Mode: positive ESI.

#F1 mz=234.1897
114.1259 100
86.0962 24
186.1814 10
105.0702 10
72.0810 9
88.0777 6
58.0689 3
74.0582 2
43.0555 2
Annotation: Low-mass fragments fit 86.0962 C5H12N+, 72.0810 C4H10N+. Often a marker: 86.0962 (leucine or isoleucine immonium); isomers are possible. No formula scored well. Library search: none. It comes off at 2.2 min.

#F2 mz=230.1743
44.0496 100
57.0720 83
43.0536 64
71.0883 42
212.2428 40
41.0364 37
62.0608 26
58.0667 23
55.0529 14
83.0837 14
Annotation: Ion formula probably C12H24NO3+. The spectrum may be mixed. It comes off at 2.2 min.

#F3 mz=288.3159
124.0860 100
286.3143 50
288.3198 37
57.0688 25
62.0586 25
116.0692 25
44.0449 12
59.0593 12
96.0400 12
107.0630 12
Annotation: Low-mass fragments fit 62.0586 C2H8NO+, 59.0593 C2H7N2+, 57.0688 C4H9+. No formula scored well. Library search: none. The spectrum may be mixed. It comes off at 2.2 min.

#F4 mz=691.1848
357.0908 100
357.0775 34
198.0493 17
550.5342 17
182.0192 9 C6H4N3O4+
184.0553 9
184.0744 9
198.0711 9
357.1147 9
516.1074 9
Annotation: [2M+Na]+ of C16H18N2O4S; a weak lead is Penicillin G, CC1(C)SC2C(NC(=O)Cc3ccccc3)C(=O)N2C1C(=O)O or something close to it. Another ion of the same compound would help confirm this. The spectrum may be mixed. It comes off at 2.2 min.

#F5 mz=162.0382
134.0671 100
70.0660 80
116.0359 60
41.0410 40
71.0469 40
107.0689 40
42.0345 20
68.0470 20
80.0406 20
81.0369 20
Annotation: No formula scored well. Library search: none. The spectrum may be mixed. It comes off at 2.3 min.

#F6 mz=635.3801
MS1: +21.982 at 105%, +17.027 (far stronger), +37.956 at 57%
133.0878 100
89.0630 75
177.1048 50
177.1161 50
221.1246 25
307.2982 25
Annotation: Ion formula probably C28H59O15+. Another ion of the same compound would help confirm this. Much of the strong signal is not assigned to this ion. It comes off at 2.3 min.

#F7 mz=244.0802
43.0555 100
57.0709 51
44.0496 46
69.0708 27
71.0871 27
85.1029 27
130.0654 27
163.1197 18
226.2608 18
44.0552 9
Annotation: Low-mass fragments fit 130.0654 C9H8N+, 69.0708 C5H9+, 57.0709 C4H9+, 44.0496 C2H6N+, 43.0555 C3H7+. Often a marker: 130.0654 (indole methylene); isomers are possible. No formula scored well. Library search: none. The spectrum may be mixed. It comes off at 2.3 min.

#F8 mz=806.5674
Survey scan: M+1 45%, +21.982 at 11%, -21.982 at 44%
806.5604 100 precursor
184.0743 51
747.4936 2 C41H73NaO8P+ loss of C3H9N
86.0988 2
804.0561 1
804.5463 1
Annotation: Ion formula probably C44H82NNaO8P+. Likely class: Glycerophospholipids. Another ion of the same compound would help confirm this. It comes off at 2.3 min.

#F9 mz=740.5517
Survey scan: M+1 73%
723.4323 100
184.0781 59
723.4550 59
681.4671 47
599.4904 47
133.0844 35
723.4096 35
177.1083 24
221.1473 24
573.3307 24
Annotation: Ion formula probably C40H80NNaO7P+. Another ion of the same compound would help confirm this. It comes off at 2.4 min.

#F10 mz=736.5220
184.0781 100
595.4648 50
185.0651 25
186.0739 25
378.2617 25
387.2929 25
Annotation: Ion formula probably C42H75NO7P+. The spectrum may be mixed. It comes off at 2.4 min.

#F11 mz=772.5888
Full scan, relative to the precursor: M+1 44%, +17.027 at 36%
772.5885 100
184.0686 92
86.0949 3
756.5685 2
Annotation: Ion formula C43H83NO8P+; adduct and structure open. A better scan would help confirm this. It comes off at 2.4 min.

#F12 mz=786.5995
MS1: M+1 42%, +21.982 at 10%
786.5994 100 precursor
184.0724 45 C5H15NO4P+
Annotation: Ion formula C44H85NO8P+; adduct and structure open. Likely class: Glycerophospholipids. It comes off at 2.4 min.

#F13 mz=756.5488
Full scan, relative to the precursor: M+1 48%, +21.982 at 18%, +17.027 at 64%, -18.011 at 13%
756.5535 100 precursor
184.0763 71 C12H10NO+
746.5645 16
746.5875 12
697.4811 6 C39H70O8P+ loss of C3H9N
124.9971 5
746.6144 5
86.0962 4 C5H12N+
697.4106 3
185.0843 2
Annotation: Ion C42H79NO8P+, likely [M+H]+ of C42H78NO8P; structure open. A better scan would help confirm this. It comes off at 2.4 min.

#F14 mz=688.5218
184.0746 100
133.0862 50
325.2776 50
629.3401 50
177.1067 25
311.2597 25 C19H35O3+
339.2755 25
459.2591 25
503.2881 25
503.3196 25
Annotation: Ion C38H75NO7P+, likely [M+H]+ of C38H74NO7P; structure open. A better scan would help confirm this. It comes off at 2.4 min.

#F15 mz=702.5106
184.0708 100
339.2936 58
364.2620 36
313.2885 21 C23H37+
364.2861 14 C22H38NO3+
561.4991 14 C33H70O4P+
561.5491 14
89.0577 7
185.0864 7
311.2399 7
Annotation: Ion formula probably C38H73NO8P+. A better scan would help confirm this. It comes off at 2.4 min.

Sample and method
Organism or sample type: Homo sapiens
Mass spectrometer: ABI Sciex 6600 TripleTOF
Material: Cultured cells
Strain: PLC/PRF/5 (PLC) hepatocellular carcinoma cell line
Genotype: circLARP2 knockout
Run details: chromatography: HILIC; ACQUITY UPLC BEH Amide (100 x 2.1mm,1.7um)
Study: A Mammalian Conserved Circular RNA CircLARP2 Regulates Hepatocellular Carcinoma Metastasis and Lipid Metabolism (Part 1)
